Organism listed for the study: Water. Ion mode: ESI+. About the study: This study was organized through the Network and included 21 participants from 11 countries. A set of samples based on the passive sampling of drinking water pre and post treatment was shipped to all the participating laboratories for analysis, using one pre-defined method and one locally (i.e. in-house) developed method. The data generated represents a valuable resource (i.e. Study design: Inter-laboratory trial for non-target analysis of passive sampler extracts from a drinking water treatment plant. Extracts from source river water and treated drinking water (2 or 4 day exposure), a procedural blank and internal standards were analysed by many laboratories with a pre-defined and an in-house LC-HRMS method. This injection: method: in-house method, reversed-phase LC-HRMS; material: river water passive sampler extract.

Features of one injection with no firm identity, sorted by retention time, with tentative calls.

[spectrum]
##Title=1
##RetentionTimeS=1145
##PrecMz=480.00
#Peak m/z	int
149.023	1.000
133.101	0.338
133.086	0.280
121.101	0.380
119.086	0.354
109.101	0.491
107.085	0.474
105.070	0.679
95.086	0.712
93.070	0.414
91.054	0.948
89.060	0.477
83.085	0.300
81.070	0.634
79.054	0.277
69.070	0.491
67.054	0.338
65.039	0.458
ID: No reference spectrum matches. No confident formula. Small ions: 133.101 C10H13+, 133.086 C6H13O3+, 121.101 C9H13+, 119.086 C9H11+, 109.101 C8H13+, 107.085 C8H11+, 105.070 C8H9+, 95.086 C7H11+, 93.070 C7H9+, 91.054 C7H7+, 89.060 C4H9O2+, 83.085 C6H11+, 81.070 C6H9+, 79.054 C6H7+, 69.070 C5H9+, 67.054 C5H7+, 65.039 C5H5+. Possible markers: 133.086 (polyethylene glycol unit), 91.054 (benzyl or tropylium), 89.060 (polyethylene glycol unit).

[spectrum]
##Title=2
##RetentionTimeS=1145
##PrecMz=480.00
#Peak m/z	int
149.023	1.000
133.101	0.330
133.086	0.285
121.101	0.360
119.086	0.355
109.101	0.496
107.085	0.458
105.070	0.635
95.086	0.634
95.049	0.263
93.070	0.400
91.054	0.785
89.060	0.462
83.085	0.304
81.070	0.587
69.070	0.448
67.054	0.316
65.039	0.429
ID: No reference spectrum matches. No confident formula. Small ions: 133.101 C10H13+, 133.086 C6H13O3+, 121.101 C9H13+, 119.086 C9H11+, 109.101 C8H13+, 107.085 C8H11+, 105.070 C8H9+, 95.086 C7H11+, 95.049 C6H7O+, 93.070 C7H9+, 91.054 C7H7+, 89.060 C4H9O2+, 83.085 C6H11+, 81.070 C6H9+, 69.070 C5H9+, 67.054 C5H7+, 65.039 C5H5+. Possible markers: 133.086 (polyethylene glycol unit), 91.054 (benzyl or tropylium), 89.060 (polyethylene glycol unit).

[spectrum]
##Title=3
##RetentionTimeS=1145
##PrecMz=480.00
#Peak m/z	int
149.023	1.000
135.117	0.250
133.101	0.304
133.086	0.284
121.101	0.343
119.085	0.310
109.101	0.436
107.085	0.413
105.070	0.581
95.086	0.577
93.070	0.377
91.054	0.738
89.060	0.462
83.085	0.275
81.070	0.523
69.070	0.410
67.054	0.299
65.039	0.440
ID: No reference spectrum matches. No confident formula. Small ions: 135.117 C10H15+, 133.101 C10H13+, 133.086 C6H13O3+, 121.101 C9H13+, 119.085 C9H11+, 109.101 C8H13+, 107.085 C8H11+, 105.070 C8H9+, 95.086 C7H11+, 93.070 C7H9+, 91.054 C7H7+, 89.060 C4H9O2+, 83.085 C6H11+, 81.070 C6H9+, 69.070 C5H9+, 67.054 C5H7+, 65.039 C5H5+. Possible markers: 133.086 (polyethylene glycol unit), 91.054 (benzyl or tropylium), 89.060 (polyethylene glycol unit).
